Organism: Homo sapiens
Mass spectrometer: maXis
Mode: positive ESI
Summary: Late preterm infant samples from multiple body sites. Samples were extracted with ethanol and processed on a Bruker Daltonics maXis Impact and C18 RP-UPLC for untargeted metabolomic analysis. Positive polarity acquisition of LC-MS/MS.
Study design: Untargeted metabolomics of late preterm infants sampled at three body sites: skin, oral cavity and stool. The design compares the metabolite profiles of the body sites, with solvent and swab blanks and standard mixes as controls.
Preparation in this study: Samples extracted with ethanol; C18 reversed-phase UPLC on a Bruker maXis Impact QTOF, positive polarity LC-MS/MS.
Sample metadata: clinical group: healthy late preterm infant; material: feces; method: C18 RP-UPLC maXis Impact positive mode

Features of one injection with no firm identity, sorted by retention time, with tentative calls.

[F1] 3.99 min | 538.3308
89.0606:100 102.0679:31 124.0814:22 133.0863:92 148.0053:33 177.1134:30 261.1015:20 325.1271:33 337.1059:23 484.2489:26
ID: By mass alone: 89.0606 C4H9O2+.

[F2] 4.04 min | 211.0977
77.0397:5[C6H5+ phenyl] 95.0495:10[C6H7O+] 105.0344:100[C7H5O+ benzoyl] 106.0376:5 149.0607:53[C9H9O2+ from *CCOC(=O)c1ccccc1] 150.0648:3
ID: Likely 2-(2-Hydroxyethoxy)ethyl benzoate, O=C(OCCOCCO)c1ccccc1 (C11H14O4, [M+H]+). Confidence 0.75.
Possible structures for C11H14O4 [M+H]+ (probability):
  2-(2-Hydroxyethoxy)ethyl benzoate, O=C(OCCOCCO)c1ccccc1, p=0.75
  none of these, p=0.25

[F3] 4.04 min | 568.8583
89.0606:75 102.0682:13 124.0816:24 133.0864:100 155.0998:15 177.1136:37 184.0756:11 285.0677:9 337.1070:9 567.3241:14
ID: By mass alone: 89.0606 C4H9O2+.

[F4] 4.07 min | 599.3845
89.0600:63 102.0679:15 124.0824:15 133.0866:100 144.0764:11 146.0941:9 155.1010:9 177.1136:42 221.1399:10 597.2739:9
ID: By mass alone: 144.0764 C5H10N3O2+, 89.0600 C4H9O2+.

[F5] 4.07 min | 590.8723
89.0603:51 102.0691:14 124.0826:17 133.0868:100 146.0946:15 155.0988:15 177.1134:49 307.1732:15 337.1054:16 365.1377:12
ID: By mass alone: 133.0868 C6H13O3+, 89.0603 C4H9O2+.

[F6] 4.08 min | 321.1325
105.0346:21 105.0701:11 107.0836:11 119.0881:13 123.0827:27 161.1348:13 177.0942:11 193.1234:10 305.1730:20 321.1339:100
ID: Ion formula probably C17H21O6+. This scan alone may not settle the call.

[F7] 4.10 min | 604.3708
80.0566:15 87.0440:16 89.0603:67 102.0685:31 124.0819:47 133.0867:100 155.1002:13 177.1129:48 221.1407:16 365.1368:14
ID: By mass alone: 89.0603 C4H9O2+, 87.0440 C4H7O2+.

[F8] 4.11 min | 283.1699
107.0492:21[C7H7O+] 165.0721:10 181.0649:12[C13H9O+] 183.0825:13 197.0595:32[C13H9O2+] 199.0755:18[C13H11O2+] 207.0814:12 211.0767:100[C14H11O2+] 212.0794:19 225.0915:28[C15H13O2+]
ID: Ion formula probably C19H23O2+. Confidence 0.64.

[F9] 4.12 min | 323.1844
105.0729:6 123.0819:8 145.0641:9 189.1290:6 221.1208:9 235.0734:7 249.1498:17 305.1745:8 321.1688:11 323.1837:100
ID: Mass differences fit H2O to 305.1745. By mass alone: 123.0819 C8H11O+.

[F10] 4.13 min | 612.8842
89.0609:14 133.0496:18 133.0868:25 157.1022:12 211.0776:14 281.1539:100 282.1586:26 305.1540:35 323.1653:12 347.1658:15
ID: By mass alone: 157.1022 C12H13+, 133.0868 C6H13O3+, 89.0609 C4H9O2+.

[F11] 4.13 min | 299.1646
147.0435:10[C9H7O2+] 181.0641:9 183.0806:15[C13H11O+] 197.0606:36[C13H9O2+] 199.0753:31[C13H11O2+] 207.0845:13 210.0661:9 211.0760:100[C14H11O2+] 212.0788:18 225.0914:30[C15H13O2+]
ID: Tentatively Oc1ccc2cc1-c1cc(ccc1O)CCC(O)CCCC2 or a related isomer (C19H22O3, [M+H]+). Confidence 0.52.
Possible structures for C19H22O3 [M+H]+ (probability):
  Oc1ccc2cc1-c1cc(ccc1O)CCC(O)CCCC2, p=0.41
  Acerogenin B, Oc1ccc2cc1Oc1ccc(cc1)CCCCC(O)CC2, p=0.06
  none of these, p=0.53

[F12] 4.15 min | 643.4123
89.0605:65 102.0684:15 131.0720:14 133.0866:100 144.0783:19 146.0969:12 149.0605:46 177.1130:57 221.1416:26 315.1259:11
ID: By mass alone: 146.0969 C10H12N+, 89.0605 C4H9O2+.

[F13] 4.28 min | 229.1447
95.0477:8 105.0343:100[C7H5O+] 105.0693:7[C8H9+] 106.0370:12 121.1010:8[C9H13+] 147.1157:12 149.0597:75[C9H9O2+] 150.0630:16 157.1032:9 171.1360:7
ID: C12H21O4+; most likely C12H20O4 as [M+H]+. No structure assigned. Confidence 0.89.

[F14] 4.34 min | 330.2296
105.0338:25[C7H5O+] 125.0602:9[C7H9O2+] 127.1128:4 149.0603:100[C9H9O2+] 150.0633:6 155.1078:3 163.1116:3 181.1231:3 191.1076:6 209.1183:24
ID: C17H32NO5+; most likely C17H28O5 as [M+NH4]+. No structure assigned. This scan alone may not settle the call. Confidence 0.76.

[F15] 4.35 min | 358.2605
95.0870:5 105.0340:64[C7H5O+] 125.0607:5[C7H9O2+] 153.0963:4 155.1071:4 163.0765:100[C10H11O2+] 163.1133:5[C11H15O+] 164.0802:6 191.1090:5 209.1178:16
ID: Composition C19H36NO5+; not identified further. This scan alone may not settle the call. Confidence 0.92.

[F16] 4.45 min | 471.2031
137.0603:17[C8H9O2+] 161.0605:23[C10H9O2+] 162.0670:29[C10H10O2+•] 233.0790:28[C11H14NaO4+] 235.0765:19[C16H11O2+] 261.1106:67[C13H18NaO4+] 267.1033:14[C17H15O3+] 277.1226:14[C17H18NaO2+] 309.1498:100[C20H21O3+] 310.1526:21
ID: C24H32NaO8+; most likely C24H32O8 as [M+Na]+. No structure assigned. This scan alone may not settle the call. Confidence 0.73.

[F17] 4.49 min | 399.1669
89.0606:3 95.0480:2 99.0449:5[C5H7O2+] 105.0332:17[C7H5O+] 135.1158:2 145.0492:5[C6H9O4+] 149.0603:100[C9H9O2+] 150.0644:10 151.0652:2 233.1022:6[C10H17O6+]
ID: C19H27O9+; most likely C19H26O9 as [M+H]+. No structure assigned. Confidence 0.87.
Possible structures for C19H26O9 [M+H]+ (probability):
  O=C(O)CCC(=O)OCCOCCOCCOCCOC(=O)c1ccccc1 (in silico), p=0.20
  none of these, p=0.80

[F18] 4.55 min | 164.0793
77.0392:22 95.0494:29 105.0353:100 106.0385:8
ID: Composition C10H11O2+; not identified further. What was isolated is the M+1 isotope of that ion.

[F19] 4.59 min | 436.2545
83.0855:39[C6H11+] 125.0955:53[C8H13O+] 157.0867:47[C8H13O3+] 171.1030:41[C9H15O3+] 175.0981:42[C8H15O4+] 213.1128:100[C11H17O4+] 227.1281:97[C12H19O4+] 231.1234:69[C11H19O5+] 245.1398:74[C12H21O5+] 383.2127:36
ID: Ion formula probably C20H38NO9+.

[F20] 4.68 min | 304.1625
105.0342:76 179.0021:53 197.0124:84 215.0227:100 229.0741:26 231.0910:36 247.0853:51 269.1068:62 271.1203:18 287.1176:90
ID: Not annotated.

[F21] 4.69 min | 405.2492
97.1010:51[C7H13+] 107.0861:22[C8H11+] 125.0958:100[C8H13O+] 153.0918:21[C9H13O2+] 171.1012:37[C9H15O3+] 189.1128:58[C9H17O4+] 217.1437:54[C11H21O4+] 227.1278:44[C12H19O4+] 245.1392:60[C12H21O5+] 387.2374:41[C20H35O7+]
ID: Ion formula probably C20H37O8+.

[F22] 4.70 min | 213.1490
77.0397:5[C6H5+] 79.0549:4[C6H7+] 81.0708:4[C6H9+] 91.0571:4 93.0692:4[C7H9+] 95.0500:11[C6H7O+] 105.0342:100[C7H5O+] 106.0377:8 149.0597:40 150.0632:4
ID: Composition C12H21O3+; not identified further. This scan alone may not settle the call. Confidence 0.97.

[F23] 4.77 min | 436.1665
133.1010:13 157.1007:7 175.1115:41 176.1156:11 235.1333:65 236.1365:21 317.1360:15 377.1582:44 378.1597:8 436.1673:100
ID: By mass alone: 133.1010 C10H13+.

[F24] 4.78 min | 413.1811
105.0333:18[C7H5O+] 113.0606:8[C6H9O2+] 133.1007:8[C10H13+] 149.0600:100[C9H9O2+] 150.0639:10 159.1173:7[C12H15+] 175.1122:7[C12H15O+] 227.1425:10[C16H19O+] 235.1326:11[C14H19O3+] 337.2514:7
ID: Ion formula probably C20H29O9+. Confidence 0.56.
Possible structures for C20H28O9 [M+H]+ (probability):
  O=C(O)CCCC(=O)OCCOCCOCCOCCOC(=O)c1ccccc1 (in silico), p=0.12
  none of these, p=0.88

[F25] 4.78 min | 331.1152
105.0336:28[C7H5O+] 149.0600:100[C9H9O2+] 150.0634:10 331.1158:14[C16H20NaO6+ precursor]
ID: C16H20NaO6+; most likely C16H20O6 as [M+Na]+. No structure assigned. Confidence 0.84.
Possible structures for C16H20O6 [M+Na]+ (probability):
  2-[2-(2-prop-2-enoyloxyethoxy)ethoxy]ethyl benzoate, C=CC(=O)OCCOCCOCCOC(=O)c1ccccc1, p=0.09
  CCOC(=O)CC1(C2(c3ccccc3)OCCO2)OCCO1, p=0.08
  none of these, p=0.83

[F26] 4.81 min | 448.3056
97.1008:16[C7H13+] 125.0962:44[C8H13O+] 171.1021:26[C9H15O3+] 189.1120:49[C9H17O4+] 227.1279:85[C12H19O4+] 245.1382:100[C12H21O5+] 246.1409:11 337.2528:9[C24H33O+] 397.2199:17 415.2357:19
ID: Ion formula probably C26H42NO5+. This scan alone may not settle the call. Confidence 0.87.

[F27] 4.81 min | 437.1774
175.1118:20[C12H15O+] 189.1137:22[C9H17O4+] 227.1282:20[C12H19O4+] 228.1305:25 235.1336:38[C14H19O3+] 246.1407:20[C19H18+•] 377.1578:26[C18H26NaO7+] 435.1632:100 435.2387:20 435.2665:21
ID: C20H30NaO9+; most likely C20H30O9 as [M+Na]+. No structure assigned. Confidence 0.71.

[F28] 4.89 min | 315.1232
105.0336:36[C7H5O+] 106.0366:2 149.0596:100[C9H9O2+] 150.0630:8 153.0700:3 181.0643:2 209.0595:16[C14H9O2+] 210.0627:3 253.0863:4
ID: Tentatively Diethylene glycol dibenzoate, O=C(OCCOCCOC(=O)c1ccccc1)c1ccccc1 (C18H18O5, [M+H]+). Confidence 0.52.
Possible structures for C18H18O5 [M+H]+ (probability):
  Diethylene glycol dibenzoate, O=C(OCCOCCOC(=O)c1ccccc1)c1ccccc1, p=0.52
  O=C(OCCOCCO)c1ccc(C(=O)c2ccccc2)cc1 (in silico), p=0.08
  none of these, p=0.40

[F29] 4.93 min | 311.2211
81.0690:9 93.0699:11[C7H9+] 95.0486:11[C6H7O+] 95.0858:9[C7H11+] 105.0334:56[C7H5O+] 107.0852:11[C8H11+] 119.0847:10 125.0952:12 149.0595:100[C9H9O2+] 293.2116:11[C18H29O3+]
ID: C18H31O4+; most likely C18H30O4 as [M+H]+. No structure assigned. Confidence 0.85.

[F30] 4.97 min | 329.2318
97.1013:4 105.0334:30[C7H5O+] 109.1006:4[C8H13+] 121.1012:5[C9H13+] 149.0595:100[C9H9O2+] 150.0620:4 157.1209:3 193.1213:8 211.1324:11[C12H19O3+] 293.2108:9[C18H29O3+]
ID: C18H33O5+; most likely C18H32O5 as [M+H]+. No structure assigned. Confidence 0.81.

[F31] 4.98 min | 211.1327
77.0389:8[C6H5+] 79.0537:3 81.0706:3 82.9898:4 95.0482:12 105.0338:100[C7H5O+] 105.0703:6[C8H9+] 106.0368:8 119.0859:5[C9H11+] 149.0594:44[C9H9O2+]
ID: C12H19O3+; most likely C12H18O3 as [M+H]+. No structure assigned. Confidence 0.85.

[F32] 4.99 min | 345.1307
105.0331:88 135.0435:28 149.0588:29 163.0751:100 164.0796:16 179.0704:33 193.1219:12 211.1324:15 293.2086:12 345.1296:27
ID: Unknown.

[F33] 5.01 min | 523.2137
117.0695:22[C9H9+] 201.1270:18 283.1295:12[C16H20NaO3+] 403.1722:37[C20H28NaO7+] 404.1766:10 463.1931:75[C22H32NaO9+] 464.1960:22 521.2697:14 521.3403:21 523.2150:100[C24H36NaO11+ precursor]
ID: C24H36NaO11+; most likely C24H36O11 as [M+Na]+. No structure assigned. Confidence 0.89.

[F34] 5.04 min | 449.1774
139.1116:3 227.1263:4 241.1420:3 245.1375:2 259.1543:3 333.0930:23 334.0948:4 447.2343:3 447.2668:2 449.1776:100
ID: Ion formula probably C21H30NaO9+. This scan alone may not settle the call.
